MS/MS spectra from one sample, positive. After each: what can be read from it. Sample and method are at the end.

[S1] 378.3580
73.065 4 C4H9O+
89.060 100
91.892 8
107.070 7 C4H11O3+
133.086 48
134.089 6
147.112 3
151.097 76 C6H15O4+
152.100 6
177.112 9
184.888 4
191.036 3
195.123 57
196.126 8
-> Best ion formula, uncertain: C21H48NO4+. tR 6.1 min.
Structure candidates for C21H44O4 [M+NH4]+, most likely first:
  2-[2-(2-pentadecoxyethoxy)ethoxy]ethanol, CCCCCCCCCCCCCCCOCCOCCOCCO (0.47)
  other (0.53)

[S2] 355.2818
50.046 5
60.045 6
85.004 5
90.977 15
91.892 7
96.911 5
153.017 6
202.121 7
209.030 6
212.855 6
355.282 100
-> Best ion formula, uncertain: C21H39O4+. A better scan would help confirm this. tR 6.1 min.

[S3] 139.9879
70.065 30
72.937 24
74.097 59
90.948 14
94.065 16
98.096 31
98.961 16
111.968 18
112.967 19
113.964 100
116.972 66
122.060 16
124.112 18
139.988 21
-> Reads as inorganic or metal-containing ion. A better scan would help confirm this. tR 6.1 min.

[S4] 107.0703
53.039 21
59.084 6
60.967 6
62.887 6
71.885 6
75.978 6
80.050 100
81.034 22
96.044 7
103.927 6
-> Ion C4H11O3+, likely [M+H]+ of C4H10O3; structure open. Much of the strong signal is not assigned to this ion. tR 6.1 min.

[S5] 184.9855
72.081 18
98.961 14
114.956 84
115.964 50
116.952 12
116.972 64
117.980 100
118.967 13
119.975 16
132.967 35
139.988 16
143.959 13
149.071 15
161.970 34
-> Reads as inorganic or metal-containing ion. A better scan would help confirm this. tR 6.1 min.

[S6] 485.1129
73.047 6
91.057 7 C4H11S+
169.052 6
223.064 11 C12H9FN2Na+
224.064 8
225.044 7
225.060 25 C9H9F3N2Na+
226.060 7
227.040 13
227.056 6 C8H13F2O3S+
301.058 16
302.060 10
303.055 13
485.113 100 C23H21F3N2NaO3S+ (precursor)
-> Best ion formula, uncertain: C23H21F3N2NaO3S+. Another ion of the same compound would help confirm this. tR 6.2 min.

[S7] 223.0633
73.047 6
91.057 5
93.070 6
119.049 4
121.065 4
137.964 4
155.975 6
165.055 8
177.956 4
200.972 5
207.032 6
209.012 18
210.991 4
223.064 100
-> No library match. No formula scored well. Small ions: 93.070 C7H9+. tR 6.2 min.

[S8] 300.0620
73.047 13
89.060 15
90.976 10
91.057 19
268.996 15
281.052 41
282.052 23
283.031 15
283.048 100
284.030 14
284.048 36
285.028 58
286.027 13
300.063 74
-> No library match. No formula scored well. Mass differences fit H2O to 282.052. Small ions: 89.060 C4H9O2+. tR 6.2 min.

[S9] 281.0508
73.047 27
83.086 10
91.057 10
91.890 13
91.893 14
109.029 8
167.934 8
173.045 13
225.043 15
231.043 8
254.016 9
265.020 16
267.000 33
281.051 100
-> Reads as siloxane background ion. A better scan would help confirm this. tR 6.2 min.

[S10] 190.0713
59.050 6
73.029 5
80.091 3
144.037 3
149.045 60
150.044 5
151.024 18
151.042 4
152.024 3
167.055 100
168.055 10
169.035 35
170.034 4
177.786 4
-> Reads as siloxane background ion. tR 6.2 min.

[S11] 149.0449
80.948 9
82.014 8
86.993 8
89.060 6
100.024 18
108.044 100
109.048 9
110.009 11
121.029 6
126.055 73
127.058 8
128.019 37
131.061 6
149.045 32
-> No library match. No formula scored well. Small ions: 89.060 C4H9O2+. tR 6.2 min.

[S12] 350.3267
57.070 12 C4H9+
59.050 5 C3H7O+
71.086 14 C5H11+
85.101 12 C6H13+
89.060 100
133.086 12
151.097 99 C6H15O4+ (loss of C13H29N)
152.100 6
-> [M+NH4]+ of C19H40O4; a weak lead is 2-[2-(2-tridecoxyethoxy)ethoxy]ethanol, CCCCCCCCCCCCCOCCOCCOCCO or something close to it. Likely class: Organooxygen compounds. tR 6.2 min.
Structure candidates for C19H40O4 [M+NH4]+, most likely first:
  2-[2-(2-tridecoxyethoxy)ethoxy]ethanol, CCCCCCCCCCCCCOCCOCCOCCO (0.57)
  2-[2-[2-(11-methyldodecoxy)ethoxy]ethoxy]ethanol, CC(C)CCCCCCCCCCOCCOCCOCCO (0.07)
  other (0.36)

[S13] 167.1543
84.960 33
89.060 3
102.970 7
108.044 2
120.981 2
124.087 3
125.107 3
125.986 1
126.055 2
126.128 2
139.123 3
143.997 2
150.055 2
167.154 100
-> Best ion formula, uncertain: C10H19N2+. Possibly formed in the source. tR 6.3 min.

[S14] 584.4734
87.044 5 C4H7O2+
89.060 100 C4H9O2+
90.063 4
133.086 57 C6H13O3+
134.089 3
177.112 13 C8H17O4+
371.228 10 C16H35O9+
-> [M+NH4]+ of C30H62O9; a weak lead is CCCCCCCCCCCCCCOCCOCCOCCOCCOCCOCCOCCOCCO or something close to it. Likely class: Organooxygen compounds. tR 6.3 min.
Structure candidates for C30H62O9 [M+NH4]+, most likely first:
  CCCCCCCCCCCCCCOCCOCCOCCOCCOCCOCCOCCOCCO (0.60)
  other (0.40)

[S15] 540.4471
89.060 100
90.063 4
133.086 68
134.089 4
177.112 13
283.175 3
327.202 25 C14H31O8+
328.205 5
-> [M+NH4]+ of C28H58O8; a weak lead is CCCCCCCCCCCCCCOCCOCCOCCOCCOCCOCCOCCO or something close to it. tR 6.3 min.
Structure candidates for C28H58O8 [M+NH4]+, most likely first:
  CCCCCCCCCCCCCCOCCOCCOCCOCCOCCOCCOCCO (0.60)
  other (0.40)

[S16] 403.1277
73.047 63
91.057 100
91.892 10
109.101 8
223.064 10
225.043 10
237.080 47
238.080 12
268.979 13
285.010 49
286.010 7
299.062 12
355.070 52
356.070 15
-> Reads as siloxane background ion. tR 6.3 min.

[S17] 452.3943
57.070 3
89.060 100
90.063 4
133.086 75
134.089 5
151.097 7 C6H15O4+
177.112 9
195.123 6 C8H19O5+
239.149 91 C10H23O6+
240.153 11
-> [M+NH4]+ of C24H50O6; probably CCCCCCCCCCCCCCOCCOCCOCCOCCOCCO or a near isomer. tR 6.4 min.
Structure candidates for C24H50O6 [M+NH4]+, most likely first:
  CCCCCCCCCCCCCCOCCOCCOCCOCCOCCO (0.74)
  other (0.26)

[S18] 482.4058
89.060 100
133.086 57
167.056 5 C5H11O6+
177.112 14
195.123 6 C8H19O5+
223.064 12
225.043 5
227.040 5
239.149 9 C10H23O6+
283.175 57 C12H27O7+ (loss of C13H29N)
284.179 5
299.062 6
301.059 7
357.068 6
-> Ion C25H56NO7+, likely [M+NH4]+ of C25H52O7; structure open. tR 6.4 min.
Structure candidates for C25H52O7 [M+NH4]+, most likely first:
  CCCCCCCCCCCCCOCCOCCOCCOCCOCCOCCO (0.28)
  CCCCCCCCCCCC(C)OCCOCCOCCOCCOCCOCCO (in silico) (0.06)
  other (0.66)

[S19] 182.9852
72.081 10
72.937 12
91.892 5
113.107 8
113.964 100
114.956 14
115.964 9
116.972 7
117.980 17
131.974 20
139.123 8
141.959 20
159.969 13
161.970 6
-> Reads as inorganic or metal-containing ion. tR 6.4 min.

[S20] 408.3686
89.060 100
90.063 4
107.070 6 C4H11O3+
133.086 46
134.089 4
151.097 7 C6H15O4+
177.112 7
195.123 66 C8H19O5+
196.126 6
-> [M+NH4]+ of C22H46O5; a weak lead is 2-[2-[2-(2-tetradecoxyethoxy)ethoxy]ethoxy]ethanol, CCCCCCCCCCCCCCOCCOCCOCCOCCO or something close to it. Likely class: Organooxygen compounds. tR 6.4 min.
Structure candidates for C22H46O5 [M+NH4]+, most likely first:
  2-[2-[2-(2-tetradecoxyethoxy)ethoxy]ethoxy]ethanol, CCCCCCCCCCCCCCOCCOCCOCCOCCO (0.65)
  other (0.35)

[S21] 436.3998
57.070 4
71.086 4
89.060 100
91.891 5
107.070 4
133.086 55
149.024 6
151.097 5 C6H15O4+
177.112 9
195.123 75 C8H19O5+
196.126 6
239.149 41
364.724 4
-> [M+NH4]+ of C24H50O5; probably 2-[2-[2-(2-hexadecoxyethoxy)ethoxy]ethoxy]ethanol, CCCCCCCCCCCCCCCCOCCOCCOCCOCCO or a near isomer. Likely class: Organooxygen compounds. tR 6.4 min.
Structure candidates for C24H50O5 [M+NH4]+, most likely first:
  2-[2-[2-(2-hexadecoxyethoxy)ethoxy]ethoxy]ethanol, CCCCCCCCCCCCCCCCOCCOCCOCCOCCO (0.70)
  other (0.30)

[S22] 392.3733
57.070 9 C4H9+
71.086 16 C5H11+
89.060 88
90.977 3
107.070 4 C4H11O3+
133.086 31
149.023 100
150.027 22
151.097 59 C6H15O4+
167.034 4
177.112 6
195.123 43
364.268 3
379.708 3
-> Best ion formula, uncertain: C22H50NO4+. tR 6.4 min.

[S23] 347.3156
89.060 100
90.063 3
91.892 8
107.070 6 C4H11O3+
133.086 12
151.097 59 C6H15O4+ (loss of C14H28)
152.100 6
-> [M+H]+ of C20H42O4; probably 2-[2-(2-tetradecoxyethoxy)ethoxy]ethanol, CCCCCCCCCCCCCCOCCOCCOCCO or a near isomer. tR 6.4 min.
Structure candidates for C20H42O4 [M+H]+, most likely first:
  2-[2-(2-tetradecoxyethoxy)ethoxy]ethanol, CCCCCCCCCCCCCCOCCOCCOCCO (0.74)
  other (0.26)

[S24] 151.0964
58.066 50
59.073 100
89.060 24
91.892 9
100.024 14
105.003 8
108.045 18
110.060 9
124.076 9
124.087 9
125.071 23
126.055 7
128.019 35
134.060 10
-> Best ion formula, uncertain: C6H15O4+. Much of the strong signal is not assigned to this ion. tR 6.4 min.

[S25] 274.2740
57.070 3 C4H9+
64.016 2
71.033 2
73.029 2 C3H5O2+
74.973 2
88.076 13 C4H10NO+ (loss of C12H26O)
102.091 3 C5H12NO+ (loss of C11H24O)
106.086 6 C4H12NO2+ (loss of C12H24)
107.085 2 C8H11+ (loss of C8H25NO2)
140.070 4
145.894 3
167.992 2
256.263 6 C16H34NO+ (loss of H2O)
274.274 100 C16H36NO2+ (precursor)
-> [M+H]+ of C16H35NO2; a weak lead is Lauryldiethanolamine, CCCCCCCCCCCCN(CCO)CCO or something close to it. tR 6.4 min.
Structure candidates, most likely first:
  Lauryldiethanolamine, CCCCCCCCCCCCN(CCO)CCO as [M+H]+ (0.43)
  Palmitic acid, CCCCCCCCCCCCCCCC(=O)O as [M+NH4]+ (0.23)
  other (0.34)

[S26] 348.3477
69.092 6
71.086 6 C5H11+
85.101 8 C6H13+
89.060 100
91.891 22
91.893 12
94.900 7
107.070 8 C4H11O3+
133.086 7
151.097 51
214.000 6
232.105 7
300.264 6
319.267 6
-> Ion C20H46NO3+, likely [M+NH4]+ of C20H42O3; structure open. tR 6.5 min.
Structure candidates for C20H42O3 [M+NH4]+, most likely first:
  2-(2-hexadecoxyethoxy)ethanol, CCCCCCCCCCCCCCCCOCCOCCO (0.27)
  1-[2-(2-hexoxyethoxy)ethoxy]decane, CCCCCCCCCCOCCOCCOCCCCCC (0.04)
  other (0.69)

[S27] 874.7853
55.055 32 C4H7+
57.070 50 C4H9+
67.055 73 C5H7+
69.070 60 C5H9+
71.086 35 C5H11+
79.054 22 C6H7+
81.070 87 C6H9+
83.086 63 C6H11+
93.070 30 C7H9+
95.086 100 C7H11+
97.101 43 C7H13+
109.101 49 C8H13+
121.101 36 C9H13+
123.117 26 C9H15+
-> Best ion formula, uncertain: C55H104NO6+. tR 6.5 min.

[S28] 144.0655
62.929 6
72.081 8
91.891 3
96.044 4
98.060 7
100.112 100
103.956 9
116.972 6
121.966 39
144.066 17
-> Composition C6H10NO3+; not identified further. Another ion of the same compound would help confirm this. Much of the strong signal is not assigned to this ion. tR 6.6 min.

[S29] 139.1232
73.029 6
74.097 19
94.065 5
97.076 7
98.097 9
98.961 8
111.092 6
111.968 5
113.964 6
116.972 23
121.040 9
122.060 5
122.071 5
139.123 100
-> Best ion formula, uncertain: C8H15N2+. tR 6.6 min.

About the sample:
Mass spectrometer: Q Exactive
Run type: blank
Method: solvent blank
Keywords: Human milk, Breastmilk
